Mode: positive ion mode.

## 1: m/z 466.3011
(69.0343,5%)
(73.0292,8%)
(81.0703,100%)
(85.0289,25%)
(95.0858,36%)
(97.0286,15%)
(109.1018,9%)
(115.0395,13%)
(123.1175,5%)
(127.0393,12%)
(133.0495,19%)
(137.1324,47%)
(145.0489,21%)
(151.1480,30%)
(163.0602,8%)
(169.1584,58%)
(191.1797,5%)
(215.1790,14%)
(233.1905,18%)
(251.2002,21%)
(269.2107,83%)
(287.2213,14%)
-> Tentative formulas, best first: C22H44NO9+ (89% of fragment height). If right, neutral C22H40O9, [M+NH4]+. Under C22H44NO9+: main product ions: 287.2213 C16H31O4+, 269.2107 C16H29O3+, 251.2002 C16H27O2+, 233.1905 C16H25O+, 215.1790 C16H23+, 191.1797 C14H23+, 169.1584 C11H21O+, 163.0602 C6H11O5+, 151.1480 C11H19+, 145.0489 C6H9O4+, 137.1324 C10H17+, 133.0495 C5H9O4+, 127.0393 C6H7O3+, 123.1175 C9H15+, 115.0395 C5H7O3+, 109.1018 C8H13+, 97.0286 C5H5O2+, 95.0858 C7H11+, 85.0289 C4H5O2+, 81.0703 C6H9+, 73.0292 C3H5O2+, 69.0343 C4H5O+. Eluted at 319 s.

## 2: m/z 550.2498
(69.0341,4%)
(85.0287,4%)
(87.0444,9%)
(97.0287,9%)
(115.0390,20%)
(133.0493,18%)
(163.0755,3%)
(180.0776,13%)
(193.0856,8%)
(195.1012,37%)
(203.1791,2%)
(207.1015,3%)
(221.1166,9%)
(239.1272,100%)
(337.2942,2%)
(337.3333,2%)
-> Tentative composition C24H40NO13+. A better scan would help confirm this. Eluted at 314 s.
Peaks: 85.0287 = C4H5O2+; 87.0444 = C4H7O2+; 97.0287 = C5H5O2+; 115.0390 = C5H7O3+; 133.0493 = C5H9O4+; 180.0776 = C10H12O3+•; 193.0856 = C11H13O3+; 195.1012 = C11H15O3+; 221.1166 = C13H17O3+; 239.1272 = C13H19O4+

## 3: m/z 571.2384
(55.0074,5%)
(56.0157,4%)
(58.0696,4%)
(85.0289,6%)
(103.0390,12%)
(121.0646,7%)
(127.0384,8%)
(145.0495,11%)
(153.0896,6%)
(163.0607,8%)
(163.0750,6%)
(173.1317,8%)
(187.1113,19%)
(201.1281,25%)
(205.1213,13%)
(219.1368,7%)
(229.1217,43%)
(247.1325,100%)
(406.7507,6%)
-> C27H39O13+; most likely C27H38O13 as [M+H]+. No structure assigned. Eluted at 299 s.
Possible structures for C27H38O13 [M+H]+ (probability): CC(C=CC1(O)C(C)=CC(=O)CC1(C)C)=CC(=O)OC(C)(CC(=O)O)CC(=O)OC1OC(CO)C(O)C(O)C1O (in silico), p=11%; CC(C=CC1C(C)=CC(=O)CC1(C)C(=O)O)=CCOC1OC(COC(=O)CC(C)(O)CC(=O)O)C(O)C(O)C1O (in silico), p=4%; not listed, p=85%
Peaks: 85.0289 = C4H5O2+; 103.0390 = C4H7O3+; 121.0646 = C8H9O+; 127.0384 = C6H7O3+; 145.0495 = C6H9O4+; 163.0607 = C6H11O5+; 163.0750 = C10H11O2+; 173.1317 = C13H17+; 187.1113 = C13H15O+; 201.1281 = C14H17O+; 229.1217 = C15H17O2+; 247.1325 = C15H19O3+

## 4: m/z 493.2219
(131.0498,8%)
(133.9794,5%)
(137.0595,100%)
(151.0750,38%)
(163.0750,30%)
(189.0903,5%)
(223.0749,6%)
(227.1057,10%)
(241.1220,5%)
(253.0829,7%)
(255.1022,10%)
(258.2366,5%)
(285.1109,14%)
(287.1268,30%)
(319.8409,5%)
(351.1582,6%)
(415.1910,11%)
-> Tentative composition C29H33O7+. Eluted at 307 s.
Peaks: 131.0498 = C9H7O+; 137.0595 = C8H9O2+; 151.0750 = C9H11O2+; 163.0750 = C10H11O2+; 189.0903 = C12H13O2+; 223.0749 = C15H11O2+; 241.1220 = C16H17O2+; 255.1022 = C16H15O3+; 415.1910 = C27H27O4+ (C2H6O3 lost)

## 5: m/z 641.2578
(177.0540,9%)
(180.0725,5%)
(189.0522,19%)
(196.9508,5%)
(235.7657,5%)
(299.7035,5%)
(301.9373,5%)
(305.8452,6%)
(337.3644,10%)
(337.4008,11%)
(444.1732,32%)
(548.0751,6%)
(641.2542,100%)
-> Ion formula C32H42NaO12+; adduct and structure open. A better scan would help confirm this. Eluted at 315 s.

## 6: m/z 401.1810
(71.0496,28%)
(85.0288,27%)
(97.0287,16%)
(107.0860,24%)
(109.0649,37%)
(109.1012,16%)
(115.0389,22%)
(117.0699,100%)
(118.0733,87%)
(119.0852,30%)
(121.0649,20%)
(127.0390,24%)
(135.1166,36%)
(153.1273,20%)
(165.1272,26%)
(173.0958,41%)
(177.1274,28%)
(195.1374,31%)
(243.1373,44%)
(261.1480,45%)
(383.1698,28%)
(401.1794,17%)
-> C19H29O9+; most likely C19H28O9 as [M+H]+. No structure assigned. A better scan would help confirm this. Eluted at 315 s.
Peaks: 71.0496 = C4H7O+; 85.0288 = C4H5O2+; 97.0287 = C5H5O2+; 107.0860 = C8H11+; 109.0649 = C7H9O+; 109.1012 = C8H13+; 115.0389 = C5H7O3+; 117.0699 = C9H9+; 119.0852 = C9H11+; 121.0649 = C8H9O+; 127.0390 = C6H7O3+; 135.1166 = C10H15+; 153.1273 = C10H17O+; 165.1272 = C11H17O+; 173.0958 = C12H13O+; 177.1274 = C12H17O+; 195.1374 = C12H19O2+; 243.1373 = C16H19O2+ (C3H10O7 lost); 261.1480 = C16H21O3+ (C3H8O6 lost); 383.1698 = C19H27O8+ (H2O lost); 401.1794 = precursor

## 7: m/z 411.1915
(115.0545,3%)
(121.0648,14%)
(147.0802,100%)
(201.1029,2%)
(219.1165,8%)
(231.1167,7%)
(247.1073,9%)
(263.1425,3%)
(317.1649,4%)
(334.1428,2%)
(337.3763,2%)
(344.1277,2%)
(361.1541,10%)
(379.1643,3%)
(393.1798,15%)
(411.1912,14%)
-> Tentative composition C23H27N2O5+. A better scan would help confirm this. Eluted at 303 s.
Peaks: 121.0648 = C8H9O+; 147.0802 = C10H11O+; 219.1165 = C17H15+ (C6H12N2O5 lost); 231.1167 = C18H15+ (C5H12N2O5 lost); 247.1073 = C13H15N2O3+ (C10H12O2 lost); 317.1649 = C21H21N2O+ (C2H6O4 lost); 361.1541 = C22H21N2O3+ (CH6O2 lost); 411.1912 = precursor

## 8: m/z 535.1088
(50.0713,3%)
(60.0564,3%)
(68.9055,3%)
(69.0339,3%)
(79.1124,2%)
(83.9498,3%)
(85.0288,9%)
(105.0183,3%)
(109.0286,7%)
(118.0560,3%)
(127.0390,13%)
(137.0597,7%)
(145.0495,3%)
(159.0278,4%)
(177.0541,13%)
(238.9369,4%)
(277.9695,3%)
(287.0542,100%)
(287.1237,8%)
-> Ion formula C24H23O14+; adduct and structure open. Eluted at 301 s.

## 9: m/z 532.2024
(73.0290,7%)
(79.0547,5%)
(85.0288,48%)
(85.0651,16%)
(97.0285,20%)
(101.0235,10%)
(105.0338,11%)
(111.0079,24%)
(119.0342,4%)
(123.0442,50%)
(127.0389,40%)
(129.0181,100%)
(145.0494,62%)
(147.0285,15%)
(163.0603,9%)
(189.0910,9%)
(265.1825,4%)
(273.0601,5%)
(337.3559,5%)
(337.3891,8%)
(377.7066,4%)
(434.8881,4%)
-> C23H34NO13+; most likely C23H30O13 as [M+NH4]+. No structure assigned. A better scan would help confirm this. Eluted at 311 s.
Peaks: 73.0290 = C3H5O2+; 79.0547 = C6H7+; 85.0288 = C4H5O2+; 85.0651 = C5H9O+; 97.0285 = C5H5O2+; 101.0235 = C4H5O3+; 105.0338 = C7H5O+; 111.0079 = C5H3O3+; 123.0442 = C7H7O2+; 127.0389 = C6H7O3+; 129.0181 = C5H5O4+; 145.0494 = C6H9O4+; 147.0285 = C5H7O5+; 163.0603 = C6H11O5+; 189.0910 = C12H13O2+; 273.0601 = C11H13O8+

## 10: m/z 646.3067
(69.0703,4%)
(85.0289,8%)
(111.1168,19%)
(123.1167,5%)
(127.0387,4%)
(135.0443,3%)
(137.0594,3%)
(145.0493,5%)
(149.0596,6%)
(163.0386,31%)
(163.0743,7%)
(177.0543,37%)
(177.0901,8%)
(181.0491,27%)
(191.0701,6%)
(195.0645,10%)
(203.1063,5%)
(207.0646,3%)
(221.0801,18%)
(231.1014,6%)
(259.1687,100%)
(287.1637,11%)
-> Tentative composition C31H44N5O10+. A better scan would help confirm this. Eluted at 308 s.
Peaks: 85.0289 = C4H5O2+; 111.1168 = C8H15+; 123.1167 = C9H15+; 145.0493 = C6H9O4+; 149.0596 = C9H9O2+; 163.0386 = C9H7O3+; 177.0543 = C10H9O3+; 181.0491 = C9H9O4+; 191.0701 = C11H11O3+; 195.0645 = C10H11O4+; 203.1063 = C13H15O2+; 221.0801 = C12H13O4+; 231.1014 = C14H15O3+; 259.1687 = C17H23O2+; 287.1637 = C18H23O3+

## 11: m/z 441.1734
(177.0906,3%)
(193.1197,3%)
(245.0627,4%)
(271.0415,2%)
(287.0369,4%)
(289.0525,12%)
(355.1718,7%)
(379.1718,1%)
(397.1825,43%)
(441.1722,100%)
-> C19H30NaO10+; most likely C19H30O10 as [M+Na]+. No structure assigned. Eluted at 315 s.

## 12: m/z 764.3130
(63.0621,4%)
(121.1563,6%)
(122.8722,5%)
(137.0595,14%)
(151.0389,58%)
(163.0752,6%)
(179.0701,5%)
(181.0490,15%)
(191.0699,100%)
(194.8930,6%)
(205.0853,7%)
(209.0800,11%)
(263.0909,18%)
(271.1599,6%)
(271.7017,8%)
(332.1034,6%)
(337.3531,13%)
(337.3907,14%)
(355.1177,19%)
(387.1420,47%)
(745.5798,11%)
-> Tentatively COc1cc(C2OC(c3cc(OC)c(OC(CO)C(O)c4ccc(OC5OC(CO)C(O)C(O)C5O)c(OC)c4)c(OC)c3)C3COCC23)ccc1O or a related isomer (C37H46O16, [M+NH4]+). Class: Lignan glycosides. Eluted at 305 s.
Peaks: 137.0595 = C8H9O2+; 151.0389 = C8H7O3+; 163.0752 = C10H11O2+; 179.0701 = C10H11O3+; 181.0490 = C9H9O4+; 191.0699 = C11H11O3+; 205.0853 = C12H13O3+; 209.0800 = C11H13O4+; 263.0909 = C14H15O5+; 355.1177 = C20H19O6+

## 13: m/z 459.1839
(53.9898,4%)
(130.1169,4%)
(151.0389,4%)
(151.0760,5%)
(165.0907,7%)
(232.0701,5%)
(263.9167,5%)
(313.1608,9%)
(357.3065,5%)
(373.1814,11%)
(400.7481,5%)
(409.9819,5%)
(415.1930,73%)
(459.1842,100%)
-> Tentative composition C19H32NaO11+. Another ion of the same compound would help confirm this. Eluted at 306 s.

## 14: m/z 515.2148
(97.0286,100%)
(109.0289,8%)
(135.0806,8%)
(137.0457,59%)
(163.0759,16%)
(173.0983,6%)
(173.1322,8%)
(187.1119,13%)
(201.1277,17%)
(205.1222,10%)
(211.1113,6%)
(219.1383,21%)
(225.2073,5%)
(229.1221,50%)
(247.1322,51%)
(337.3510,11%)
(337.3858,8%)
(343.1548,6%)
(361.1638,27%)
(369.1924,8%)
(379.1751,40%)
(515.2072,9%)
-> By mass alone: 173.1322 C13H17+, 137.0457 C5H5N4O+, 135.0806 C9H11O+, 109.0289 C6H5O2+, 97.0286 C5H5O2+. Eluted at 298 s.

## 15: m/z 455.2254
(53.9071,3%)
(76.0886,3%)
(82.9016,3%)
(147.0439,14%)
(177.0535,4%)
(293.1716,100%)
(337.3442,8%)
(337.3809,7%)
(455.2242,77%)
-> Ion formula C21H36NaO9+; adduct and structure open. A better scan would help confirm this. Eluted at 304 s.

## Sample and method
Organism or sample type: Cinnamomum verum
Mass spectrometer: Orbitrap Fusion
Material: stem
Setting: botanical garden, adult live plants
Study: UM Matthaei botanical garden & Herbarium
